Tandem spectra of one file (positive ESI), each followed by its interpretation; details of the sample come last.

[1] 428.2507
70.0654 : 82 = C4H8N+; 72.0810 : 523 = C4H10N+; 86.0965 : 87 = C5H12N+; 116.0707 : 258 = C5H10NO2+; 129.1024 : 1000 = C6H13N2O+; 130.1058 : 64; 157.0972 : 339 = C7H13N2O2+; 214.1188 : 391 = C9H16N3O3+; 285.1920 : 340 = C13H25N4O3+; 313.1869 : 150 = C14H25N4O4+
Assignment: [M+H]+ of C19H33N5O6; a weak lead is CC(C)C(NC(=O)CN)C(=O)NCC(=O)NC(C(=O)N1CCCC1C(=O)O)C(C)C or something close to it. Class: Polypeptides. Observed at 2.3 min.
Possible structures for C19H33N5O6 [M+H]+ (probability): CC(C)C(NC(=O)CN)C(=O)NCC(=O)NC(C(=O)N1CCCC1C(=O)O)C(C)C, p=0.60; something else, p=0.40

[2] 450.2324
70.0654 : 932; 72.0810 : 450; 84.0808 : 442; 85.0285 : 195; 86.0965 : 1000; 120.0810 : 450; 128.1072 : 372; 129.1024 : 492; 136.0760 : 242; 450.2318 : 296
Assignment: Low-mass fragments fit 136.0760 C8H10NO+, 129.1024 C6H13N2O+, 128.1072 C7H14NO+, 120.0810 C8H10N+, 86.0965 C5H12N+, 85.0285 C4H5O2+, 84.0808 C5H10N+, 72.0810 C4H10N+, 70.0654 C4H8N+. Formula: undetermined. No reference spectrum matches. Observed at 2.3 min.

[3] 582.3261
70.0654 : 1000 = C4H8N+; 84.0809 : 177 = C5H10N+; 86.0965 : 432 = C5H12N+; 116.0707 : 212 = C5H10NO2+; 129.1024 : 231 = C6H13N2O+; 155.0816 : 572 = C7H11N2O2+; 226.1185 : 814 = C10H16N3O3+; 311.2074 : 214; 339.2027 : 209; 354.1772 : 177 = C15H24N5O5+
Assignment: Ion C26H44N7O8+, likely [M+H]+ of C26H43N7O8; structure open. A better scan would help confirm this. Observed at 2.4 min.
Possible structures for C26H43N7O8 [M+H]+ (probability): CC(C)C(NC(=O)C1CCCN1C(=O)CN)C(=O)NCC(=O)N1CCCC1C(=O)NC(C(=O)NCC(=O)O)C(C)C (in silico), p=0.15; something else, p=0.85

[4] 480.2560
70.0654 : 867 = C4H8N+; 72.0810 : 633 = C4H10N+; 84.0809 : 336 = C5H10N+; 86.0965 : 1000 = C5H12N+; 110.0714 : 248 = C5H8N3+; 120.0810 : 297 = C8H10N+; 129.1025 : 328 = C6H13N2O+; 136.0760 : 404 = C8H10NO+; 159.1129 : 478 = C7H15N2O2+; 201.1237 : 450 = C9H17N2O3+
Assignment: Ion formula probably C20H38N3O10+. Another ion of the same compound would help confirm this. Observed at 2.4 min.

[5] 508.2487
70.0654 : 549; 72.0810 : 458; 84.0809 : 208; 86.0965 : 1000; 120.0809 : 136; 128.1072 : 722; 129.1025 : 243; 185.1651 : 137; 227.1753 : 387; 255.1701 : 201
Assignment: Low-mass fragments fit 129.1025 C6H13N2O+, 128.1072 C7H14NO+, 120.0809 C8H10N+, 86.0965 C5H12N+, 84.0809 C5H10N+, 72.0810 C4H10N+, 70.0654 C4H8N+. Formula: undetermined. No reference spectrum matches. Observed at 2.4 min.

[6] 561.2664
70.0654 : 1000 = C4H8N+; 72.0810 : 174 = C4H10N+; 84.0809 : 161 = C5H10N+; 86.0601 : 155 = C4H8NO+; 86.0965 : 514 = C5H12N+; 110.0714 : 78 = C5H8N3+; 120.0809 : 88 = C8H10N+; 129.1025 : 160 = C6H13N2O+; 173.0923 : 75 = C7H13N2O3+; 433.2085 : 88 = C21H29N4O6+
Assignment: Ion C26H37N6O8+, likely [M+H]+ of C26H36N6O8; structure open. Class: Polypeptides. Observed at 2.4 min.

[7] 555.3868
70.0654 : 1000 = C4H8N+; 72.0811 : 312 = C4H10N+; 84.0444 : 108 = C4H6NO+; 84.0809 : 303 = C5H10N+; 86.0965 : 543 = C5H12N+; 116.0707 : 124 = C5H10NO2+; 129.1024 : 514 = C6H13N2O+; 228.1706 : 177 = C11H22N3O2+; 229.1547 : 318 = C11H21N2O3+; 256.1657 : 108 = C12H22N3O3+
Assignment: Ion C27H51N6O6+, likely [M+H]+ of C27H50N6O6; structure open. Observed at 2.5 min.

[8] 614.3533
70.0654 : 1000 = C4H8N+; 72.0810 : 552 = C4H10N+; 84.0809 : 161 = C5H10N+; 86.0965 : 469 = C5H12N+; 129.1024 : 214 = C6H13N2O+; 155.0816 : 318 = C7H11N2O2+; 215.1392 : 165 = C10H19N2O3+; 256.1291 : 229 = C11H18N3O4+; 369.2128 : 184; 387.2234 : 465 = C17H31N4O6+
Assignment: Ion C27H48N7O9+, likely [M+H]+ of C27H47N7O9; structure open. Observed at 2.5 min.

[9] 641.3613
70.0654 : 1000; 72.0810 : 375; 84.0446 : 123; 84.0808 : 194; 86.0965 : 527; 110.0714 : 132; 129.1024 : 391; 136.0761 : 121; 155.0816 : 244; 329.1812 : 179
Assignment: Low-mass fragments fit 155.0816 C7H11N2O2+, 136.0761 C8H10NO+, 129.1024 C6H13N2O+, 110.0714 C5H8N3+, 86.0965 C5H12N+, 84.0808 C5H10N+, 84.0446 C4H6NO+, 72.0810 C4H10N+, 70.0654 C4H8N+. Formula: undetermined. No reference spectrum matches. Observed at 2.6 min.

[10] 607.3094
70.0654 : 1000 = C4H8N+; 72.0810 : 995 = C4H10N+; 84.0809 : 375 = C5H10N+; 86.0965 : 990 = C5H12N+; 110.0714 : 367 = C5H8N3+; 116.0708 : 430 = C5H10NO2+; 120.0810 : 724 = C8H10N+; 129.1025 : 430 = C6H13N2O+; 136.0761 : 247 = C8H10NO+; 173.0923 : 289 = C7H13N2O3+
Assignment: Ion C28H43N6O9+, likely [M+H]+ of C28H42N6O9; structure open. A better scan would help confirm this. Observed at 2.7 min.
Possible structures for C28H42N6O9 [M+H]+ (probability): CCC(C)C(NC(=O)C(CC(=O)O)NC(=O)C(CC(N)=O)NC(=O)C(NC(=O)C(N)Cc1ccccc1)C(C)C)C(=O)O (in silico), p=0.06; CC(C)CC(NC(=O)C(CC(=O)O)NC(=O)C(CC(N)=O)NC(=O)C(NC(=O)C(N)Cc1ccccc1)C(C)C)C(=O)O (in silico), p=0.04; something else, p=0.90

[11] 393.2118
70.0654 : 106 = C4H8N+; 86.0965 : 586 = C5H12N+; 120.0810 : 1000 = C8H10N+; 141.1026 : 87 = C7H13N2O+; 156.1021 : 90 = C8H14NO2+; 166.0862 : 163 = C9H12NO2+; 201.1238 : 805 = C9H17N2O3+; 217.0973 : 123 = C12H13N2O2+; 229.1183 : 120 = C10H17N2O4+; 262.1184 : 183 = C13H16N3O3+
Assignment: [M+H]+ of C19H28N4O5; a weak lead is Asn-Ile-Phe, CCC(C)C(NC(=O)C(N)CC(N)=O)C(=O)NC(Cc1ccccc1)C(=O)O or something close to it. Class: Polypeptides. Observed at 2.8 min.

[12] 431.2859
70.0654 : 152 = C4H8N+; 72.0810 : 307 = C4H10N+; 86.0965 : 1000 = C5H12N+; 159.0915 : 89 = C10H11N2+; 173.1287 : 90 = C8H17N2O2+; 183.1130 : 101 = C9H15N2O2+; 188.0708 : 147 = C11H10NO2+; 200.1399 : 77 = C9H18N3O2+; 201.1238 : 81 = C9H17N2O3+; 228.1342 : 81 = C10H18N3O3+
Assignment: Ion C20H39N4O6+, likely [M+H]+ of C20H38N4O6; structure open. Class: Polypeptides. Observed at 2.8 min.

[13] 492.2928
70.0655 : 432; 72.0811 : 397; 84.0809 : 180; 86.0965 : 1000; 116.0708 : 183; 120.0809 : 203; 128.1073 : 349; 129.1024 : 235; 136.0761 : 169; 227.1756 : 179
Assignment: Low-mass fragments fit 136.0761 C8H10NO+, 129.1024 C6H13N2O+, 128.1073 C7H14NO+, 120.0809 C8H10N+, 116.0708 C5H10NO2+, 86.0965 C5H12N+, 84.0809 C5H10N+, 72.0811 C4H10N+, 70.0655 C4H8N+. Formula: undetermined. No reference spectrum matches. Observed at 2.8 min.

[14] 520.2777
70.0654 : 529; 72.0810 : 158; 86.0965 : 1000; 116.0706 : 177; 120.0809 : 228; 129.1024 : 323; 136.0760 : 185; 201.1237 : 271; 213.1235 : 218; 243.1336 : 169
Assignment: Low-mass fragments fit 136.0760 C8H10NO+, 129.1024 C6H13N2O+, 120.0809 C8H10N+, 116.0706 C5H10NO2+, 86.0965 C5H12N+, 72.0810 C4H10N+, 70.0654 C4H8N+. Formula: undetermined. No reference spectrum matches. Observed at 2.8 min.

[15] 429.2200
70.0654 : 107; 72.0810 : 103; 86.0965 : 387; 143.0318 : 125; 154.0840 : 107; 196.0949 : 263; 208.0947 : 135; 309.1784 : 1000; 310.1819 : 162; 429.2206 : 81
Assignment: Low-mass fragments fit 86.0965 C5H12N+, 72.0810 C4H10N+, 70.0654 C4H8N+. Formula: undetermined. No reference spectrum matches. Observed at 2.8 min.

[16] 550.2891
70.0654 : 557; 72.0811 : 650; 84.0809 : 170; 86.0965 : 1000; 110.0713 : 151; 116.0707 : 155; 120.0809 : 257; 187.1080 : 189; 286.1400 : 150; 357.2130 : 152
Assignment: Low-mass fragments fit 120.0809 C8H10N+, 116.0707 C5H10NO2+, 110.0713 C5H8N3+, 86.0965 C5H12N+, 84.0809 C5H10N+, 72.0811 C4H10N+, 70.0654 C4H8N+. Formula: undetermined. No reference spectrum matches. Observed at 2.9 min.

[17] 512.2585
70.0655 : 734 = C4H8N+; 72.0810 : 209 = C4H10N+; 84.0809 : 215 = C5H10N+; 86.0965 : 1000 = C5H12N+; 112.0870 : 231 = C5H10N3+; 116.0708 : 327 = C5H10NO2+; 120.0809 : 279 = C8H10N+; 136.0762 : 210 = C8H10NO+; 197.1286 : 233 = C10H17N2O2+; 399.2343 : 234
Assignment: Ion C22H39N3NaO9+, likely [M+Na]+ of C22H39N3O9; structure open. Class: Carboxylic acids and derivatives. Another ion of the same compound would help confirm this. Observed at 2.9 min.

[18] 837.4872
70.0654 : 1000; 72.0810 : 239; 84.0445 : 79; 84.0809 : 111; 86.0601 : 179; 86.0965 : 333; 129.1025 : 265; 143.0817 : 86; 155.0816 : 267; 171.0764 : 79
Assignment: Low-mass fragments fit 171.0764 C7H11N2O3+, 155.0816 C7H11N2O2+, 143.0817 C6H11N2O2+, 129.1025 C6H13N2O+, 86.0965 C5H12N+, 86.0601 C4H8NO+, 84.0809 C5H10N+, 84.0445 C4H6NO+, 72.0810 C4H10N+, 70.0654 C4H8N+. Formula: undetermined. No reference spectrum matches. Observed at 2.9 min.

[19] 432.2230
70.0654 : 636 = C4H8N+; 72.0810 : 366 = C4H10N+; 86.0965 : 1000 = C5H12N+; 116.0708 : 212 = C5H10NO2+; 120.0810 : 422 = C8H10N+; 129.1024 : 232 = C6H13N2O+; 130.0653 : 226 = C9H8N+; 159.0917 : 646 = C10H11N2+; 170.0600 : 435 = C11H8NO+; 188.0705 : 196 = C11H10NO2+
Assignment: Ion C21H30N5O5+, likely [M+H]+ of C21H29N5O5; structure open. A better scan would help confirm this. Observed at 2.9 min.

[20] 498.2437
70.0654 : 206 = C4H8N+; 72.0811 : 193 = C4H10N+; 86.0965 : 830 = C5H12N+; 120.0810 : 455 = C8H10N+; 128.1072 : 1000 = C7H14NO+; 162.0911 : 141 = C10H12NO+; 223.1078 : 222 = C11H15N2O3+; 275.1752 : 307 = C16H23N2O2+; 303.1706 : 148 = C17H23N2O3+; 378.2019 : 156 = C19H28N3O5+
Assignment: Ion C23H36N3O9+, likely [M+H]+ of C23H35N3O9; structure open. A better scan would help confirm this. Observed at 2.9 min.

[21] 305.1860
56.0500 : 30; 86.0965 : 113 = C5H12N+; 90.9766 : 30; 112.1122 : 207 = C7H14N+; 120.0810 : 100 = C8H10N+; 146.0966 : 388 = C10H12N+; 147.1001 : 37; 192.1022 : 1000 = C11H14NO2+; 193.1057 : 111; 305.1860 : 117 = C17H25N2O3+ precursor
Assignment: Ion C17H25N2O3+, likely [M+H]+ of C17H24N2O3; structure open. Class: Carboxylic acids and derivatives. Observed at 3.0 min.

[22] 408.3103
80.9482 : 78; 90.9766 : 424; 133.0862 : 78; 195.1235 : 164; 202.1464 : 80; 204.9570 : 82; 355.2629 : 1000 = C24H35O2+; 356.2671 : 249; 373.2734 : 329 = C24H37O3+; 374.2780 : 118
Assignment: [M+NH4]+ of C24H38O4; a weak lead is 7alpha-hydroxy-3-oxo-5beta-cholan-24-oate, CC(CCC(=O)O)C1CCC2C3C(O)CC4CC(=O)CCC4(C)C3CCC12C or something close to it. Class: Steroids and steroid derivatives. Observed at 4.8 min.
Possible structures for C24H38O4 [M+NH4]+ (probability): 7alpha-hydroxy-3-oxo-5beta-cholan-24-oate, CC(CCC(=O)O)C1CCC2C3C(O)CC4CC(=O)CCC4(C)C3CCC12C, p=0.36; Apocholic acid, CC(CCC(=O)O)C1CCC2=C3CCC4CC(O)CCC4(C)C3CC(O)C21C, p=0.31; 3beta,6beta-Dihydroxychol-4-en-24-oic Acid, CC(CCC(=O)O)C1CCC2C3CC(O)C4=CC(O)CCC4(C)C3CCC12C, p=0.08; something else, p=0.25

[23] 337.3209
80.9481 : 104; 82.9451 : 47; 91.8891 : 64; 109.0761 : 514 = C6H9N2+; 127.1643 : 46; 153.0505 : 39; 279.2859 : 49; 319.3108 : 1000 = C21H39N2+; 320.3140 : 202; 337.3213 : 286 = C21H41N2O+ precursor
Assignment: Ion C21H41N2O+, likely [M+H]+ of C21H40N2O; structure open. Observed at 5.2 min.

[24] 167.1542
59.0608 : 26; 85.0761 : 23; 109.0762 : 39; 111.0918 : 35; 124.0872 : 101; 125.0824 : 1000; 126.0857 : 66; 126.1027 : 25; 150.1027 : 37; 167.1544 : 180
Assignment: Ion formula probably C10H19N2+. The call may need more than this one scan. Much of the strong signal is not assigned to this ion. Observed at 7.5 min.

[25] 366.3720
57.0705 : 55 = C4H9+; 88.0758 : 132 = C4H10NO+; 91.9248 : 58; 119.0692 : 81; 166.9014 : 60; 190.1901 : 71; 248.7743 : 67; 284.2946 : 888 = C18H38NO+; 285.2986 : 94; 366.3728 : 1000 = C24H48NO+ precursor
Assignment: The ion is C24H48NO+. A better scan would help confirm this. Observed at 7.9 min.
Possible structures for C24H47NO [M+H]+ (probability): N-cyclohexyloctadecanamide, CCCCCCCCCCCCCCCCCC(=O)NC1CCCCC1, p=0.25; N-cyclohexyl-7-ethyl-2-pentylundecanamide, CCCCCC(CCCCC(CC)CCCC)C(=O)NC1CCCCC1, p=0.04; something else, p=0.71

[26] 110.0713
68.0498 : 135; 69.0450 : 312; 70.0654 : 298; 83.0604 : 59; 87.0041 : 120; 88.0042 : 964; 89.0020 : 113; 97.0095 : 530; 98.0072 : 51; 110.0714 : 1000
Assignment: The ion is C5H8N3+. A better scan would help confirm this. Observed at 8.3 min.

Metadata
Source: Prevotella disiens
Mass spectrometer: Q Exactive
Preparation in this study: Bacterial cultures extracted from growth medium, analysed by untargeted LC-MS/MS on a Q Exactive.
Run details: time: 72 h; treatment: bile acids added; strain: G000613345 | Prevotella disiens A022; material: bacterial culture
Data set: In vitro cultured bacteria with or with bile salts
Tags: Bile acids, Mono-culture
Repository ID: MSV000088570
